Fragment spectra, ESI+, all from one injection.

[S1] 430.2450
VS over 50% at m/z 70.0658 [C4H8N+],84.0813 [C5H10N+],302.1497 [C16H20N3O3+ (C6H12N2O lost)].
S 15 to 50% at m/z 129.1022 [C6H13N2O+],226.1542.
M 4 to 15% at m/z 57.9922 [CNO2+],125.0543,125.0710 [C6H9N2O+],165.1384 [C10H17N2+],181.1331 [C10H17N2O+],188.0700 [C11H10NO2+],205.0968 [C11H13N2O2+],209.1280 [C11H17N2O2+],304.3452,315.7585,318.7610,430.2434 [C22H32N5O4+ precursor].
Annotation: [M+H]+ of C22H31N5O4; probably NCCCCC(N)C(=O)N1CCCC1C(=O)NC(Cc1c[nH]c2ccccc12)C(=O)O or a near isomer. Class: Carboxylic acids and derivatives. Confidence 0.75. Elutes at 0.7 min.
Ranked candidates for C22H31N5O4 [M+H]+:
NCCCCC(N)C(=O)N1CCCC1C(=O)NC(Cc1c[nH]c2ccccc12)C(=O)O (75%)
not listed (25%)

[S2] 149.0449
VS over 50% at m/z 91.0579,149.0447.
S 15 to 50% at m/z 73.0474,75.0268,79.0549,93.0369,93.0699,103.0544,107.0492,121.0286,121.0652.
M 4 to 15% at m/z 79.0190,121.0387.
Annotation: Low-mass fragments fit 79.0549 C6H7+. Elutes at 0.7 min.

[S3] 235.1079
VS over 50% at m/z 120.0810 [C8H10N+ (C4H5NO3 lost)].
S 15 to 50% at m/z 60.0451 [C2H6NO+ (C10H9NO2 lost)],70.0657 [C4H8N+ (C8H7NO3 lost)],110.0716,162.0908 [C10H12NO+ (C2H3NO2 lost)],207.1112.
M 4 to 15% at m/z 57.0704 [C4H9+ (C8H6N2O3 lost)],87.0558 [C3H7N2O+ (C9H8O2 lost)],91.0548 [C7H7+ (C5H8N2O3 lost)],144.0803 [C10H10N+ (C2H5NO3 lost)],162.1032,166.0605,189.1015,218.8694.
W up to 4% at m/z 82.0529,160.0751,179.1066,217.1088.
Annotation: [M+H]+ of C12H14N2O3; a weak lead is CYCLO(-PHE-SER), O=C1NC(Cc2ccccc2)C(=O)NC1CO or something close to it. Confidence 0.59. Elutes at 0.7 min.
Ranked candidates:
CYCLO(-PHE-SER), O=C1NC(Cc2ccccc2)C(=O)NC1CO as [M+H]+ (59%)
Ser-phe, NC(CO)C(=O)NC(Cc1ccccc1)C(=O)O as [M+H-H2O]+ (6%)
not listed (35%)

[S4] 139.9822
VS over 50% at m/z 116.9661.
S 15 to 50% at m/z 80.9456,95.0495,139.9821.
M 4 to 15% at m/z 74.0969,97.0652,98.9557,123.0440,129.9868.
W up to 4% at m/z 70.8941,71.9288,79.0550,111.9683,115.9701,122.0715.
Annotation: Reads as inorganic or metal-containing ion. Confidence 0.80. Elutes at 0.7 min.

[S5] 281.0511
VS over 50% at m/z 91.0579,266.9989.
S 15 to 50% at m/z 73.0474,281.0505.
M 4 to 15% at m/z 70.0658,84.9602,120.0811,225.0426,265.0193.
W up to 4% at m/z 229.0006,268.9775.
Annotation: Reads as siloxane background ion. Confidence 0.95. Elutes at 0.8 min.

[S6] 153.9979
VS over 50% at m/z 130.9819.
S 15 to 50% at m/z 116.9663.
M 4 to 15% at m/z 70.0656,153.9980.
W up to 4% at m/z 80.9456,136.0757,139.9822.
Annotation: Reads as inorganic or metal-containing ion. Confidence 0.80. Elutes at 0.8 min.

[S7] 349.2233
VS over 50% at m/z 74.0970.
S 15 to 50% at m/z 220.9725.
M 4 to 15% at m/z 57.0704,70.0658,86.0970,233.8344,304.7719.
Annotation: Low-mass fragments fit 86.0970 C5H12N+, 74.0970 C4H12N+, 57.0704 C4H9+. Tentative formulas, best first: C18H29N4O3+, score 0.50. Elutes at 0.8 min.

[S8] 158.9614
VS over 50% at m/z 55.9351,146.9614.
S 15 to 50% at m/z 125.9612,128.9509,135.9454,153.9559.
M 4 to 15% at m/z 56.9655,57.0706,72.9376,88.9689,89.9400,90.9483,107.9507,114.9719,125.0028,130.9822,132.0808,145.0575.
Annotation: Reads as inorganic or metal-containing ion. Confidence 0.80. Elutes at 0.8 min.

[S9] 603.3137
VS over 50% at m/z 70.0658 [C4H8N+],244.1291 [C10H18N3O4+].
S 15 to 50% at m/z 136.0759 [C8H10NO+],147.0765 [C5H11N2O3+],169.1338 [C9H17N2O+],197.1282 [C10H17N2O2+].
M 4 to 15% at m/z 72.0815 [C4H10N+],98.0603 [C5H8NO+],130.0501 [C5H8NO3+],227.1021,233.1278 [C11H15N5O+•],244.1006,261.1229,407.1912.
W up to 4% at m/z 126.0550,156.0688,360.1914,603.3065.
Annotation: [M+H]+ of C29H42N6O8; probably CC(C)C(N)C(=O)N1CCCC1C(=O)NC(Cc1ccc(O)cc1)C(=O)N1CCCC1C(=O)NC(CCC(N)=O)C(=O)O or a near isomer. Class: Polypeptides. Confidence 0.79. Elutes at 0.9 min.
Ranked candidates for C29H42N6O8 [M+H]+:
CC(C)C(N)C(=O)N1CCCC1C(=O)NC(Cc1ccc(O)cc1)C(=O)N1CCCC1C(=O)NC(CCC(N)=O)C(=O)O (79%)
not listed (21%)

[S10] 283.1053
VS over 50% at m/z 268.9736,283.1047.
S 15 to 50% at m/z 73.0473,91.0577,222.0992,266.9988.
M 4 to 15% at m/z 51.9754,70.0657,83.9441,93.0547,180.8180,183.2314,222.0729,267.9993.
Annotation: Composition C14H16N2NaO3+; not identified further. This ion alone may not settle the call. Some main peaks are unassigned, so the spectrum may be mixed. Elutes at 1.0 min.

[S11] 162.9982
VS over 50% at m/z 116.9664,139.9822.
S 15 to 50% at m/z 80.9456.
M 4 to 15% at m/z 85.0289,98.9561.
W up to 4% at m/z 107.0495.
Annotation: Reads as inorganic or metal-containing ion. Confidence 0.80. Elutes at 1.0 min.

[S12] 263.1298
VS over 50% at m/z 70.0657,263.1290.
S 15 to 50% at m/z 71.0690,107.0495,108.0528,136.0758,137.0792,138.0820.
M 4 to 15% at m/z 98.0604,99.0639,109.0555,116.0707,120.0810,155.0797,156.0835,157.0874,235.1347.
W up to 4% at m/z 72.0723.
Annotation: [M+H]+ of C14H16N2O3; a weak lead is cyclo(tyrosyl-prolyl), O=C1NC(Cc2ccc(O)cc2)C(=O)N2CCCC12 or something close to it. What was isolated is the M+2 isotope of that ion. Confidence 0.54. Elutes at 1.0 min.

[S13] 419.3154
VS over 50% at m/z 57.0706 [C4H9+],71.0862 [C5H11+],149.0235 [C8H5O3+].
S 15 to 50% at m/z 85.1018 [C6H13+].
M 4 to 15% at m/z 225.1426,225.1628,401.0269.
W up to 4% at m/z 56.8995,70.0661,76.0175,82.0460.
Annotation: Ion C26H43O4+, likely [M+H]+ of C26H42O4; structure open. Class: Benzene and substituted derivatives. Confidence 0.97. Elutes at 1.0 min.
Ranked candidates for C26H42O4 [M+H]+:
Diisononyl phthalate, CC(C)CCCCCCOC(=O)c1ccccc1C(=O)OCCCCCCC(C)C (30%)
Bis(3,5,5-trimethylhexyl) phthalate, CC(CCOC(=O)c1ccccc1C(=O)OCCC(C)CC(C)(C)C)CC(C)(C)C (5%)
bis(2,4-dimethylheptyl) benzene-1,2-dicarboxylate, CCCC(C)CC(C)COC(=O)c1ccccc1C(=O)OCC(C)CC(C)CCC (3%)
not listed (62%)

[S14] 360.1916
VS over 50% at m/z 70.0658 [C4H8N+].
S 15 to 50% at m/z 217.1332 [C13H17N2O+ (C6H9NO3 lost)],263.1389 [C14H19N2O3+ (C5H7NO lost)].
M 4 to 15% at m/z 116.0708 [C5H10NO2+],120.0808 [C8H10N+],226.0035,253.9981,272.0099,360.1916 [C19H26N3O4+ precursor].
W up to 4% at m/z 86.0968,98.0602,126.0554,136.0757,169.1338,228.0199,229.1546.
Annotation: [M+H]+ of C19H25N3O4; a weak lead is Pro-Pro-Phe, O=C(O)C(Cc1ccccc1)NC(=O)C1CCCN1C(=O)C1CCCN1 or something close to it. Class: Polypeptides. Confidence 0.61. Elutes at 1.0 min.
Ranked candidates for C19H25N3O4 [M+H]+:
Pro-Pro-Phe, O=C(O)C(Cc1ccccc1)NC(=O)C1CCCN1C(=O)C1CCCN1 (61%)
not listed (39%)

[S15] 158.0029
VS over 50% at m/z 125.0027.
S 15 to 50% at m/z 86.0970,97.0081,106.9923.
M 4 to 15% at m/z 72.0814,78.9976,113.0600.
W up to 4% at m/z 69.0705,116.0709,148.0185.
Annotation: Not annotated. Elutes at 1.0 min.

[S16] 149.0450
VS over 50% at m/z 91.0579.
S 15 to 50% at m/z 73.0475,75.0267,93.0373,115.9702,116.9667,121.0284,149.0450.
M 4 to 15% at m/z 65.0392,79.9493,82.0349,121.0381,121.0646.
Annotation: No confident match or formula. Elutes at 1.1 min.

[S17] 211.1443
VS over 50% at m/z 70.0658 [C4H8N+ (C7H11NO2 lost)],86.0970 [C5H12N+ (C6H7NO2 lost)],211.1444 [C11H19N2O2+ precursor].
S 15 to 50% at m/z 116.9661,144.9612.
M 4 to 15% at m/z 98.0602 [C5H8NO+ (C6H11NO lost)],114.0914 [C6H12NO+ (C5H7NO lost)],141.1016 [C7H13N2O+ (C4H6O lost)],145.9607,183.1480,187.0049.
Annotation: [M+H]+ of C11H18N2O2; probably Cyclo(proline-leucine), CC(C)CC1NC(=O)C2CCCN2C1=O or a near isomer. Confidence 0.74. Elutes at 1.1 min.
Ranked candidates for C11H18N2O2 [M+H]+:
Cyclo(proline-leucine), CC(C)CC1NC(=O)C2CCCN2C1=O (40%)
not listed (60%)

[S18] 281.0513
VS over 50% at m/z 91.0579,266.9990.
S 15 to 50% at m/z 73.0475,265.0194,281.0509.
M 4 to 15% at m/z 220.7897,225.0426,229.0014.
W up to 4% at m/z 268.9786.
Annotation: Reads as siloxane background ion. Confidence 0.95. Elutes at 1.3 min.

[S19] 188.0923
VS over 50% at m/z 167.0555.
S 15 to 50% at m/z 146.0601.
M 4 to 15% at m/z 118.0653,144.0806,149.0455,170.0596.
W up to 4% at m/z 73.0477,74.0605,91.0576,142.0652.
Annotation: Reads as siloxane background ion. Confidence 0.95. Elutes at 1.4 min.

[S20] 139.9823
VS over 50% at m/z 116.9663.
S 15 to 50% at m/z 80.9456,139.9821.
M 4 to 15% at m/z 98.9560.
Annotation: Reads as inorganic or metal-containing ion. Confidence 0.80. Elutes at 1.4 min.

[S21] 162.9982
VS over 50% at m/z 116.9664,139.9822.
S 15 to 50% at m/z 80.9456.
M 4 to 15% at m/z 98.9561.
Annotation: Reads as inorganic or metal-containing ion. Confidence 0.80. Elutes at 1.4 min.

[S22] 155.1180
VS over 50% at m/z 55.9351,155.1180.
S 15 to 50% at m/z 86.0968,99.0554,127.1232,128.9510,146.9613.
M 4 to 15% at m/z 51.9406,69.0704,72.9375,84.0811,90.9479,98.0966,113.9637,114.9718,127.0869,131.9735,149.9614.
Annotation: Ion formula probably C8H15N2O+. Elutes at 1.4 min.

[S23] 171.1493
VS over 50% at m/z 72.0450 [C3H6NO+ (C6H13N lost)],89.0714 [C3H9N2O+ (C6H10 lost)],171.1492 [C9H19N2O+ precursor].
S 15 to 50% at m/z 72.0814 [C4H10N+ (C5H9NO lost)],83.0861 [C6H11+ (C3H8N2O lost)].
M 4 to 15% at m/z 55.0548 [C4H7+ (C5H12N2O lost)],100.1124 [C6H14N+ (C3H5NO lost)].
W up to 4% at m/z 59.0123,109.0648,114.0921,116.9656,143.1180,148.9769.
Annotation: Ion C9H19N2O+, likely [M+H]+ of C9H18N2O; structure open. Confidence 0.89. Elutes at 1.5 min.
Ranked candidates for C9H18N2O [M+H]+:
3-Cyclohexyl-1,1-dimethylurea, CN(C)C(=O)NC1CCCCC1 (28%)
not listed (72%)

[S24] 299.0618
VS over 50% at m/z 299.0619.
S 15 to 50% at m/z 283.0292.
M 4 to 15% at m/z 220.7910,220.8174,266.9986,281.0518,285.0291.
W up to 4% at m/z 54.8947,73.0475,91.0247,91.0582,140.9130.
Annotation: Reads as metal adduct ion. Confidence 0.52. Elutes at 1.5 min.

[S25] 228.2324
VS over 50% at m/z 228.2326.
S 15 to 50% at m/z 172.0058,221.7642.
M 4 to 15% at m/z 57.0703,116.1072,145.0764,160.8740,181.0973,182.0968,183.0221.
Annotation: Composition C14H30NO+; not identified further. A better scan would help confirm this. Elutes at 1.5 min.

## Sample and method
Listed for the study as a whole: Botrytis cinerea, Bacillus subtilis
Acquired on: Q Exactive HF
Method: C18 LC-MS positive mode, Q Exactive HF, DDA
Study: Botrytis-Bacillus - Interaction
